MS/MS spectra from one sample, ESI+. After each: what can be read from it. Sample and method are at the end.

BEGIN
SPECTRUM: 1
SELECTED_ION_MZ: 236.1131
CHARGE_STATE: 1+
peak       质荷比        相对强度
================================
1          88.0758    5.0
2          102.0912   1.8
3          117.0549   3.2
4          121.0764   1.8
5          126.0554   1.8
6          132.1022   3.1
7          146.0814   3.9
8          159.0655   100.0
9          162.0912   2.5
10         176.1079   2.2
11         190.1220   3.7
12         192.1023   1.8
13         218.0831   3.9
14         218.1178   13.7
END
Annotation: Small ions: 159.0655 C7H11O4+, 88.0758 C4H10NO+. Observed at 88 s.

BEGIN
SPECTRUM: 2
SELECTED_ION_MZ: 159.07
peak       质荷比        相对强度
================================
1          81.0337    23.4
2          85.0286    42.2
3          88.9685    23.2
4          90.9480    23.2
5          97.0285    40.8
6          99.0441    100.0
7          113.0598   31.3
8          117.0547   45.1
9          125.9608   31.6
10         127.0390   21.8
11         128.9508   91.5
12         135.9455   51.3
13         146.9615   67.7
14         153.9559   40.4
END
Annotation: Reads as inorganic or metal-containing ion. A better scan would help confirm this. Observed at 89 s.

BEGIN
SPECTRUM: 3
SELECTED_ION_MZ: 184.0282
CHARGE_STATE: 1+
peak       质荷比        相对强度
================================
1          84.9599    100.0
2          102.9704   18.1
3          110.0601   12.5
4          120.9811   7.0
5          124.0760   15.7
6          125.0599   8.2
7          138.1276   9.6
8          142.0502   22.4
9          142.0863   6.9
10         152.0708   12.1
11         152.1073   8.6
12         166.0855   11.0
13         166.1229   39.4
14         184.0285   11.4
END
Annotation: Small ions: 110.0601 C6H8NO+. Observed at 90 s.

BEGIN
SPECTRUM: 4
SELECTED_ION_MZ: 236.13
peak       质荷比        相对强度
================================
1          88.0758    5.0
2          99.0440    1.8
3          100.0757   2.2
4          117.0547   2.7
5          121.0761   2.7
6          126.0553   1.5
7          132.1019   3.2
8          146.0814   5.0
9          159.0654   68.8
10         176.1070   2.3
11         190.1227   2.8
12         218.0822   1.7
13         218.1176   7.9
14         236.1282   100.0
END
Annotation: Small ions: 146.0814 C6H12NO3+, 88.0758 C4H10NO+. Observed at 92 s.

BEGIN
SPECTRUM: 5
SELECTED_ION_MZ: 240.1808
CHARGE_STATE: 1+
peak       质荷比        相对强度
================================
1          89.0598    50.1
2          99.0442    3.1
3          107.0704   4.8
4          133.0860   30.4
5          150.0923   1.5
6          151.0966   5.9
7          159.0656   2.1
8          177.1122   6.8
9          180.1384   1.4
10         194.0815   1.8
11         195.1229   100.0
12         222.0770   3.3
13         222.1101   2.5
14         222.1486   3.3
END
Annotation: Small ions: 151.0966 C6H15O4+. Observed at 93 s.

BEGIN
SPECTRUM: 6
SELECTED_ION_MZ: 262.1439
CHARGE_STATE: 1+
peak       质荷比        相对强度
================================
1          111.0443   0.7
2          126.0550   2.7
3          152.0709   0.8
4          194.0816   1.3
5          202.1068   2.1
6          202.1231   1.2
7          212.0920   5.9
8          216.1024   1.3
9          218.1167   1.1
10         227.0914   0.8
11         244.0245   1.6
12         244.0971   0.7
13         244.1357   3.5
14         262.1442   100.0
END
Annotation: Small ions: 152.0709 C8H10NO2+, 126.0550 C6H8NO2+, 111.0443 C6H7O2+. Observed at 95 s.

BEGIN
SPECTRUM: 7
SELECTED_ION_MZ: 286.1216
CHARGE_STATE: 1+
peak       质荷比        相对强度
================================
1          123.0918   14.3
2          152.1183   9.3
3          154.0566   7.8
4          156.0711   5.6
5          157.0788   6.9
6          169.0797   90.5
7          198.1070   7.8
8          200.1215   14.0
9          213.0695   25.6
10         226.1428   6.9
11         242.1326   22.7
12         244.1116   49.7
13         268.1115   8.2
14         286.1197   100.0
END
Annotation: Small ions: 152.1183 C8H14N3+, 123.0918 C7H11N2+. Observed at 97 s.

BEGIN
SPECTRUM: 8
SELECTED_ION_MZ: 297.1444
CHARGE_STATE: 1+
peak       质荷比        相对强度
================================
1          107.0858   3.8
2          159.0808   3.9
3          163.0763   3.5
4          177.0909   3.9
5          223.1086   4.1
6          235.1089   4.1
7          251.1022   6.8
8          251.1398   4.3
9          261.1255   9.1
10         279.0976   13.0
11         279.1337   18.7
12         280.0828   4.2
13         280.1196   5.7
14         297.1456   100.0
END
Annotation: Small ions: 107.0858 C8H11+. Observed at 98 s.

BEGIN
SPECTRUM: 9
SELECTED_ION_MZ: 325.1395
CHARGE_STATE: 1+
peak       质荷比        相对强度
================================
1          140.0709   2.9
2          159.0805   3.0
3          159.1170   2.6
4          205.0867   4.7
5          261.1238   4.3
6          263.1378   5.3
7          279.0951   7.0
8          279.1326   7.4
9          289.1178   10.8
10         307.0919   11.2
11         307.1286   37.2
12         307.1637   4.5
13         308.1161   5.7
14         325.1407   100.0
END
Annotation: Small ions: 159.1170 C12H15+, 140.0709 C7H10NO2+. Observed at 98 s.

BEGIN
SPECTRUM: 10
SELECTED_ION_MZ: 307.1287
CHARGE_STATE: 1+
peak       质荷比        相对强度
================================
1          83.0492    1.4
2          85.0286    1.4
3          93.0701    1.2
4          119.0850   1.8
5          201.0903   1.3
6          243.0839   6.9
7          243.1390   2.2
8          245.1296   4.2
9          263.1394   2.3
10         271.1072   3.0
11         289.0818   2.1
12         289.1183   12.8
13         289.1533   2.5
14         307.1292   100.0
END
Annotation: Small ions: 93.0701 C7H9+, 85.0286 C4H5O2+, 83.0492 C5H7O+. Observed at 99 s.

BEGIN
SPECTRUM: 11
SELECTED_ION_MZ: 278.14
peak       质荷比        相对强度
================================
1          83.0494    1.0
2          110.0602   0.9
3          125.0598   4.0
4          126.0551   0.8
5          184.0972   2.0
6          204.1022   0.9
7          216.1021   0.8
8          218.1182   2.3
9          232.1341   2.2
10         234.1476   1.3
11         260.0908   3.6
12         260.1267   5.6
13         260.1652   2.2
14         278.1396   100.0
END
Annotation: Small ions: 126.0551 C6H8NO2+, 125.0598 C7H9O2+, 110.0602 C6H8NO+, 83.0494 C5H7O+. Observed at 100 s.

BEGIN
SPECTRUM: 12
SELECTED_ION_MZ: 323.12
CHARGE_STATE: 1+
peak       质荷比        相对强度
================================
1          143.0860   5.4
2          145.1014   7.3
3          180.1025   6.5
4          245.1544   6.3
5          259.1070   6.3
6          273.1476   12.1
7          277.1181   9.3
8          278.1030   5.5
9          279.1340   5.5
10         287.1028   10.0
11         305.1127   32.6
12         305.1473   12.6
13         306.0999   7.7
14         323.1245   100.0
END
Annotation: Small ions: 145.1014 C11H13+, 143.0860 C11H11+. Observed at 101 s.

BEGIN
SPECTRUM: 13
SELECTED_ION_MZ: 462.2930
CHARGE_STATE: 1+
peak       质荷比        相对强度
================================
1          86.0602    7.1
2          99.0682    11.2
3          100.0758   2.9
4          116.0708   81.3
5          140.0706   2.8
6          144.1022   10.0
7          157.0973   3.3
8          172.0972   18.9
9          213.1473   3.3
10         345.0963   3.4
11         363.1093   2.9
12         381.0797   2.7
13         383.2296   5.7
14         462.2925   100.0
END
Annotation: Small ions: 172.0972 C8H14NO3+, 144.1022 C7H14NO2+, 116.0708 C5H10NO2+, 86.0602 C4H8NO+. Observed at 103 s.

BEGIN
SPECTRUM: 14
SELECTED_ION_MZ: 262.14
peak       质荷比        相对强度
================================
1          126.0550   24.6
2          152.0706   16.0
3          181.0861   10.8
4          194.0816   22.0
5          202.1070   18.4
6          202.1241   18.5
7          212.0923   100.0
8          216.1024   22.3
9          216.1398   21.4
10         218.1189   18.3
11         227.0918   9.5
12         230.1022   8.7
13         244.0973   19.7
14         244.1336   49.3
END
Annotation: Small ions: 152.0706 C8H10NO2+, 126.0550 C6H8NO2+. Observed at 103 s.

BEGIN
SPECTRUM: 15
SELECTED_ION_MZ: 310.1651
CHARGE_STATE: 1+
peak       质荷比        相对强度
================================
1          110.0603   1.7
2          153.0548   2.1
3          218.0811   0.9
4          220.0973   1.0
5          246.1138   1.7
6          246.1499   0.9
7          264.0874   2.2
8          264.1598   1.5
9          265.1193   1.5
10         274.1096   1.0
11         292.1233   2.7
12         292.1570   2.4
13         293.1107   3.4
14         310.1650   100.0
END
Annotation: Small ions: 153.0548 C8H9O3+, 110.0603 C6H8NO+. Observed at 104 s.

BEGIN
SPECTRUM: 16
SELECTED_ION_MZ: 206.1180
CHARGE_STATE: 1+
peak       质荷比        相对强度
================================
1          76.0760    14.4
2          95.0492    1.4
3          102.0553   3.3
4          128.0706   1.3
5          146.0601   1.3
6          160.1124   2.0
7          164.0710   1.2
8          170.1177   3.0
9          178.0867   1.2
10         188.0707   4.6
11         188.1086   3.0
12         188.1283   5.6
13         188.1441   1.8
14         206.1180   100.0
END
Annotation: Small ions: 160.1124 C11H14N+, 128.0706 C6H10NO2+, 102.0553 C4H8NO2+, 95.0492 C6H7O+. Observed at 107 s.

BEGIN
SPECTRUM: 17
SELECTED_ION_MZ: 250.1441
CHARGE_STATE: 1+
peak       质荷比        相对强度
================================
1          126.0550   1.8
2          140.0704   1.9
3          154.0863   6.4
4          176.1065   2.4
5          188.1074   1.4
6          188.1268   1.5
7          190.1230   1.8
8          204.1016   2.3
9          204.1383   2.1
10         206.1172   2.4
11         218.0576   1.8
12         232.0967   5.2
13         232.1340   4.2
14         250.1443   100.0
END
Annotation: Small ions: 154.0863 C8H12NO2+, 140.0704 C7H10NO2+, 126.0550 C6H8NO2+. Observed at 108 s.

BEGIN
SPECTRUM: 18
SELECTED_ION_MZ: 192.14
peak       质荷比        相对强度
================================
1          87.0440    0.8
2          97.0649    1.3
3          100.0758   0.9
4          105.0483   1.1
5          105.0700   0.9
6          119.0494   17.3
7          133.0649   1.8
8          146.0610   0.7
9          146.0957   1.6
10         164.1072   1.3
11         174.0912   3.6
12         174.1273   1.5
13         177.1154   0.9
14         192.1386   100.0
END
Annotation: Small ions: 164.1072 C10H14NO+, 105.0700 C8H9+, 100.0758 C5H10NO+, 97.0649 C6H9O+. Observed at 109 s.

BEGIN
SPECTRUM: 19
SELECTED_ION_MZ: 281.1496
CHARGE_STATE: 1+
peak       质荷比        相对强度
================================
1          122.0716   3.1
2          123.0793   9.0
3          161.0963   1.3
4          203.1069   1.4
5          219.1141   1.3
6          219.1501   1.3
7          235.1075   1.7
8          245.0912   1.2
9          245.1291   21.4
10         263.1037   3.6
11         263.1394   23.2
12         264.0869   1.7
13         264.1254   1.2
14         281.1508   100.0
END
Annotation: Small ions: 122.0716 C6H8N3+. Observed at 110 s.

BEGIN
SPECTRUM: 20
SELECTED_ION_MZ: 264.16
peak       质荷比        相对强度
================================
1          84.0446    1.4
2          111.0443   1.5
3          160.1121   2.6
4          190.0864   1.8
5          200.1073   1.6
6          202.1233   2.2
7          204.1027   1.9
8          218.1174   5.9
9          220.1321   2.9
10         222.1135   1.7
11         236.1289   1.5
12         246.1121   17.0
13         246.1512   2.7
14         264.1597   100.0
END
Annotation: Small ions: 160.1121 C11H14N+, 111.0443 C6H7O2+, 84.0446 C4H6NO+. Observed at 112 s.

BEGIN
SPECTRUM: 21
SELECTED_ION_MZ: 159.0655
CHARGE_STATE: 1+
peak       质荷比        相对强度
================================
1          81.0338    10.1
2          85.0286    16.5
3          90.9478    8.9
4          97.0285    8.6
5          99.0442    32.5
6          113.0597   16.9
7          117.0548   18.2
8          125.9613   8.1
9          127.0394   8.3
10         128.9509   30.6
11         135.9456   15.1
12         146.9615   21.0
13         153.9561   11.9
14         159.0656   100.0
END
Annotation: Small ions: 127.0394 C6H7O3+, 117.0548 C5H9O3+, 113.0597 C6H9O2+, 99.0442 C5H7O2+, 97.0285 C5H5O2+, 85.0286 C4H5O2+, 81.0338 C5H5O+. Observed at 112 s.

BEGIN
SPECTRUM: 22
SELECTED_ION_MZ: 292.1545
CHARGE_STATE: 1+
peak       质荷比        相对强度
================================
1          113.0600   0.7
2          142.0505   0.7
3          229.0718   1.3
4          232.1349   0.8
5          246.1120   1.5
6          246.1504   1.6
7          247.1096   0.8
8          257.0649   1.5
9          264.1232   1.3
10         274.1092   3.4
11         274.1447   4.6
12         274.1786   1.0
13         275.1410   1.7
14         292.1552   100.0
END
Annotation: Small ions: 142.0505 C6H8NO3+, 113.0600 C6H9O2+. Observed at 113 s.

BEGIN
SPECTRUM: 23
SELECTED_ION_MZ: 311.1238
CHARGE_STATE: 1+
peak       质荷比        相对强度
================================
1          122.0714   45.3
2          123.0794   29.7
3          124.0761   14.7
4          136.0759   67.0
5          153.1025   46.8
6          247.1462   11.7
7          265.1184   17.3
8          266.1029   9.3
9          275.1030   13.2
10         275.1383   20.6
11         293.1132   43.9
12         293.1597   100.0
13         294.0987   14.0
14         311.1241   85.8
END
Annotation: Small ions: 153.1025 C8H13N2O+, 136.0759 C8H10NO+, 124.0761 C7H10NO+, 122.0714 C6H8N3+. Observed at 113 s.

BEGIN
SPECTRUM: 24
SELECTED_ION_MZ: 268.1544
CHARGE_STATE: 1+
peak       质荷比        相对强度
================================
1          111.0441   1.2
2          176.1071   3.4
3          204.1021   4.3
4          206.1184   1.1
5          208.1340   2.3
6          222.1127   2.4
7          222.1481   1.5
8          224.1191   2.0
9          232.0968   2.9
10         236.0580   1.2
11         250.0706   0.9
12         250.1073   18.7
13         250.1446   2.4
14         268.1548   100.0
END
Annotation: Small ions: 111.0441 C6H7O2+. Observed at 113 s.

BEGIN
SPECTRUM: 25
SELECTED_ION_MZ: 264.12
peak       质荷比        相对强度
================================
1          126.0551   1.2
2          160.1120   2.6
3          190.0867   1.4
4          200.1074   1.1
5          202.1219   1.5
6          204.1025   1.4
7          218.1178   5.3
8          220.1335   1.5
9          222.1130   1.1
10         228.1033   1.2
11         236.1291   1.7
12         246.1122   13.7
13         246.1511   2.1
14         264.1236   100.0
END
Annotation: Small ions: 126.0551 C6H8NO2+. Observed at 114 s.

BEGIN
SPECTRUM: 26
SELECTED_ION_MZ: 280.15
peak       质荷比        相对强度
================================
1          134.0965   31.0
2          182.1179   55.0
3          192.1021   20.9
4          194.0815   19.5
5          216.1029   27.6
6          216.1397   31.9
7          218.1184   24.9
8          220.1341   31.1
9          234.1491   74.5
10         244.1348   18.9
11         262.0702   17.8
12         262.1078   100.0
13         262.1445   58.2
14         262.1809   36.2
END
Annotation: No confident match or formula. Observed at 116 s.

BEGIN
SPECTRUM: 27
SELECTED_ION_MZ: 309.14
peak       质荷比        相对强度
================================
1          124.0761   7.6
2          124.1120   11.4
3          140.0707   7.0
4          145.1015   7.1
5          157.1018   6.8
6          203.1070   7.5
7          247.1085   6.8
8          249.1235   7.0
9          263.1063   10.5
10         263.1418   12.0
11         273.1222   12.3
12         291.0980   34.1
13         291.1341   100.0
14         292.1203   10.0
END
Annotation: Small ions: 157.1018 C12H13+, 145.1015 C11H13+, 140.0707 C7H10NO2+, 124.1120 C8H14N+, 124.0761 C7H10NO+. Observed at 117 s.

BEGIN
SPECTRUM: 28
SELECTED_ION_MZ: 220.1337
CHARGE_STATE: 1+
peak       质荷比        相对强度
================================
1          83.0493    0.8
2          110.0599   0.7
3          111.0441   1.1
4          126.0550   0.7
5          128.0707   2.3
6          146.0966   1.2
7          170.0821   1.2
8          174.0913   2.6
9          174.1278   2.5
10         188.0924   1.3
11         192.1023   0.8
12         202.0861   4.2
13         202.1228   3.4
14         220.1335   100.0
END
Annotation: Small ions: 174.1278 C12H16N+, 146.0966 C10H12N+, 128.0707 C6H10NO2+, 126.0550 C6H8NO2+, 111.0441 C6H7O2+, 110.0599 C6H8NO+, 83.0493 C5H7O+. Observed at 117 s.

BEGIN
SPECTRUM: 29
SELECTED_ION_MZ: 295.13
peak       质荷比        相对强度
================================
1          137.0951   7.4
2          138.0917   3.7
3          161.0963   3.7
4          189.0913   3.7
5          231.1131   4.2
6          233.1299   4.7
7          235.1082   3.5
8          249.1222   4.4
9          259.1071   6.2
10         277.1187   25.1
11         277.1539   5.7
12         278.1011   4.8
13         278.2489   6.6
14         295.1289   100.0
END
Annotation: Small ions: 138.0917 C8H12NO+. Observed at 117 s.

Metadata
Source given for the study: environmental samples
Mass spectrometer: Q Exactive
Study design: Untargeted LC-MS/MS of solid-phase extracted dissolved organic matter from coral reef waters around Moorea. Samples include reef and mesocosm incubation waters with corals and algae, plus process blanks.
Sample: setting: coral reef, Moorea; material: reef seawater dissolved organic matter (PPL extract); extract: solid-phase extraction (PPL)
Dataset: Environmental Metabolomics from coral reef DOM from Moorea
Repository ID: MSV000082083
